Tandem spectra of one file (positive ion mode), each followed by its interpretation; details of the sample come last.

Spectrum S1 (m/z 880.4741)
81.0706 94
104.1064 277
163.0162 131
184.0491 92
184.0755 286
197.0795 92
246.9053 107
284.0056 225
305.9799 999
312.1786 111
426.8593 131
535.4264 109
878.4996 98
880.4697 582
Formula: undetermined. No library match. It comes off at 809 s.

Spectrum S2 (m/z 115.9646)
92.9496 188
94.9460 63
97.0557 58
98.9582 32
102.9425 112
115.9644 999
Reads as inorganic or metal-containing ion. (p = 0.65). It comes off at 823 s.

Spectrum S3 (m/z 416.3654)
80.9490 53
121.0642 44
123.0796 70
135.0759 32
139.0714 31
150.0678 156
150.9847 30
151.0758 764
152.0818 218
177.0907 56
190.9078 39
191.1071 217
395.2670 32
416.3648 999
Formula candidates: C24H51NO2P+ (47% of fragment height). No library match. It comes off at 797 s.

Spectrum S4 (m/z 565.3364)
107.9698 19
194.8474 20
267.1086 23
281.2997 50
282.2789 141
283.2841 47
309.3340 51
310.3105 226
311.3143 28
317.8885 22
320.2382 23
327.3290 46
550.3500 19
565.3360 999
Formula: undetermined. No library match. It comes off at 849 s.

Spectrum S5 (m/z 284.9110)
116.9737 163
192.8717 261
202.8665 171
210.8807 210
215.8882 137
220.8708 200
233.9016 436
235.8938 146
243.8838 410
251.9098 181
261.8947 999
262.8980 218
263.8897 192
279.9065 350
Reads as inorganic or metal-containing ion. (p = 0.65). It comes off at 817 s.

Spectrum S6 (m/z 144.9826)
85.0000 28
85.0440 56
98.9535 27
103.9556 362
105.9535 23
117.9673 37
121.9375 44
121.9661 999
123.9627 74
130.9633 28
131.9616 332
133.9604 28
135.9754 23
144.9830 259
Reads as inorganic or metal-containing ion. (p = 0.80). It comes off at 818 s.

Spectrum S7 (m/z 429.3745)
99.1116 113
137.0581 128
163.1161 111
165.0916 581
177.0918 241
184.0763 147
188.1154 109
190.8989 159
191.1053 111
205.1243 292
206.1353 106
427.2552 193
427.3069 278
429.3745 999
The ion is C29H49O2+. This scan alone may not settle the call. It comes off at 813 s.

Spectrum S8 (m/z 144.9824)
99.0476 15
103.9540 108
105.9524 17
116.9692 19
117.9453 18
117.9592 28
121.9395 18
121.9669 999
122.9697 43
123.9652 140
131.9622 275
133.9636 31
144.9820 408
Reads as inorganic or metal-containing ion. This scan alone may not settle the call. (p = 0.75). It comes off at 819 s.

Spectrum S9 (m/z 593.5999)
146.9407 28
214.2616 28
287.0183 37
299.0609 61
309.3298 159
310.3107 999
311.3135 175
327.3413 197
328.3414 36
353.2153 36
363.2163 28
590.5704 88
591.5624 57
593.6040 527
Formula candidates: C38H77N2O2+ (27% of fragment height). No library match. It comes off at 819 s.

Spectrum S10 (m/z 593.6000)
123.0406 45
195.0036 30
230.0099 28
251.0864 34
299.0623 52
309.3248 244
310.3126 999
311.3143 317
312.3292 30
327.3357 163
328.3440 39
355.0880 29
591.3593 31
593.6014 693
The ion is C38H77N2O2+. This scan alone may not settle the call. It comes off at 822 s.

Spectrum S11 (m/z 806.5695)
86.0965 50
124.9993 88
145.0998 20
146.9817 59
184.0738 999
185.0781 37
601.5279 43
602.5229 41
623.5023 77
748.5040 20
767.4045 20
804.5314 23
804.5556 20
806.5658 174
Ion C46H81NO8P+, likely [M+H]+ of C46H80NO8P; structure open. Class: Glycerophospholipids. (p = 0.89). It comes off at 821 s.
Peak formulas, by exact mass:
86.0965 = C5H12N+
124.9993 = C2H6O4P+
184.0738 = C5H15NO4P+
806.5658 = C46H81NO8P+ (precursor)

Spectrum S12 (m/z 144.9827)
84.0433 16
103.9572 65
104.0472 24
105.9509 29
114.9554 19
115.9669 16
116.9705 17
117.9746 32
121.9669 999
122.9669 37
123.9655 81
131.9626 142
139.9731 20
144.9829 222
Reads as inorganic or metal-containing ion. (p = 0.80). It comes off at 816 s.

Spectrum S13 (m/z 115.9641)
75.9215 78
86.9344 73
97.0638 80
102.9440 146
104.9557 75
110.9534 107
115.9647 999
Reads as inorganic or metal-containing ion. (p = 0.65). It comes off at 826 s.

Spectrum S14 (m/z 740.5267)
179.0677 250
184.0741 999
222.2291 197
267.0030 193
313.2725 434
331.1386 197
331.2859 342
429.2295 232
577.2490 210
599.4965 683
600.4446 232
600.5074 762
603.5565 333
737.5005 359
The ion is C41H75NO8P+. This scan alone may not settle the call. It comes off at 808 s.

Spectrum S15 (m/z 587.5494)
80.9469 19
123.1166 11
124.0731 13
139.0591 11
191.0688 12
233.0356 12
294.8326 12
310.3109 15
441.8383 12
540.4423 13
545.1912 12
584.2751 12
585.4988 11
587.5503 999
The ion is C36H72N2NaO2+. Another ion of the same compound would help confirm this. It comes off at 819 s.

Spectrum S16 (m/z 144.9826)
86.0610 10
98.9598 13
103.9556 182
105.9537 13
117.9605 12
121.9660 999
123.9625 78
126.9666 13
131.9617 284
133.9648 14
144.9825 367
Reads as inorganic or metal-containing ion. (p = 0.80). It comes off at 848 s.

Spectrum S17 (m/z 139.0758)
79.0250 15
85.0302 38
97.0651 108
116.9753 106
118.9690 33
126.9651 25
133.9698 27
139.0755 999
The ion is C8H11O2+. This scan alone may not settle the call. It comes off at 797 s.

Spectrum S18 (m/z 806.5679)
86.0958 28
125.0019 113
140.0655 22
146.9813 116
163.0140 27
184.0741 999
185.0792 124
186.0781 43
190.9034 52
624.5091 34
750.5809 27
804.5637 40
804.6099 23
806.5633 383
Ion C46H81NO8P+, likely [M+H]+ of C46H80NO8P; structure open. Class: Glycerophospholipids. (p = 0.89). It comes off at 822 s.
Peak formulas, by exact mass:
184.0741 = C5H15NO4P+
806.5633 = C46H81NO8P+ (precursor)

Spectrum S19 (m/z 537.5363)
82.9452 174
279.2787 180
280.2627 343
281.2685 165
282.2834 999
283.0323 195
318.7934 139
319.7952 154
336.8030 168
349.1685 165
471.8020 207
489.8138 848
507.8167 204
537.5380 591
Best ion formula, uncertain: C34H69N2O2+. This scan alone may not settle the call. Some main peaks are unassigned, so the spectrum may be mixed. It comes off at 846 s.

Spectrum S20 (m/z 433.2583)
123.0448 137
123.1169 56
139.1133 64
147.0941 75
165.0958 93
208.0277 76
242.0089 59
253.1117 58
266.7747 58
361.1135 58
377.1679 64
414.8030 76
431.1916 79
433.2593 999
Formula: undetermined. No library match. It comes off at 831 s.

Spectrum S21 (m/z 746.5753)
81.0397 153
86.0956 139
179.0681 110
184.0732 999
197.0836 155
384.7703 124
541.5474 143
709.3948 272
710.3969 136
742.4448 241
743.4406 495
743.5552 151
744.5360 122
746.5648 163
Formula: undetermined. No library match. It comes off at 846 s.

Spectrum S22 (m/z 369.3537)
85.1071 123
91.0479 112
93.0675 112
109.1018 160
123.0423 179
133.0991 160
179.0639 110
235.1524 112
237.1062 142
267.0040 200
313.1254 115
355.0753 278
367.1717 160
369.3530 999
Best ion formula, uncertain: C27H45+. This scan alone may not settle the call. Some main peaks are unassigned, so the spectrum may be mixed. It comes off at 838 s.

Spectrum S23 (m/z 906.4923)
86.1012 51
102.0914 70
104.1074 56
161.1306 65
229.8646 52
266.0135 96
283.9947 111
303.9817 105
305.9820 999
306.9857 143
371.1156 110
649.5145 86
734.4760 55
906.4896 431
Formula: undetermined. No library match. It comes off at 807 s.

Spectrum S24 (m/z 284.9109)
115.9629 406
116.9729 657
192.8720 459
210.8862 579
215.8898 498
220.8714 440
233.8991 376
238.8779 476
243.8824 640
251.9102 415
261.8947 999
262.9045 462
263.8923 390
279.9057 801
Reads as inorganic or metal-containing ion. (p = 0.65). It comes off at 818 s.

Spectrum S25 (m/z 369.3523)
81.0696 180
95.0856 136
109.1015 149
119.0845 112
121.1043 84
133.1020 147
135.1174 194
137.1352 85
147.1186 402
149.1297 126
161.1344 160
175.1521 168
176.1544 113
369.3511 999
The ion is C27H45+. It comes off at 801 s.

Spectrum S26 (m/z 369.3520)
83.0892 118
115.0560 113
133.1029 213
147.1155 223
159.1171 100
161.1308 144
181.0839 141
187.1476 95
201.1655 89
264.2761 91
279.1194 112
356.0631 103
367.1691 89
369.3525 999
The ion is C27H45+. This scan alone may not settle the call. It comes off at 799 s.

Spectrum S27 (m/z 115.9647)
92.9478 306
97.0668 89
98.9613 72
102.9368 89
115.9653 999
Reads as inorganic or metal-containing ion. (p = 0.65). It comes off at 824 s.

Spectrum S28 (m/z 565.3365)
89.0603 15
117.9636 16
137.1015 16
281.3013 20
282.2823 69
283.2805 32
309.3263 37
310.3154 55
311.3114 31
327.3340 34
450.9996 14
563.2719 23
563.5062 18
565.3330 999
Formula: undetermined. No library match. It comes off at 808 s.

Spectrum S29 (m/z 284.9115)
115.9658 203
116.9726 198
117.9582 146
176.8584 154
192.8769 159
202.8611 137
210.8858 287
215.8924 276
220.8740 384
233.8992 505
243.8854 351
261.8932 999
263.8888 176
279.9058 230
Reads as inorganic or metal-containing ion. (p = 0.65). It comes off at 819 s.

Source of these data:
Species: Homo sapiens
Mass spectrometer: maXis 4G
Preparation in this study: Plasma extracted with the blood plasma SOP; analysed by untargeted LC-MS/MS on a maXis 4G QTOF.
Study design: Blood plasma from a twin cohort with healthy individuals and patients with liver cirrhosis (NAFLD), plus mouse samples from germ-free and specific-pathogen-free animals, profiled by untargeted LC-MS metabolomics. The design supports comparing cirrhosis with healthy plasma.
Material: blood plasma
Clinical group: healthy
Data set: Nobel twin study blood plasma
MassIVE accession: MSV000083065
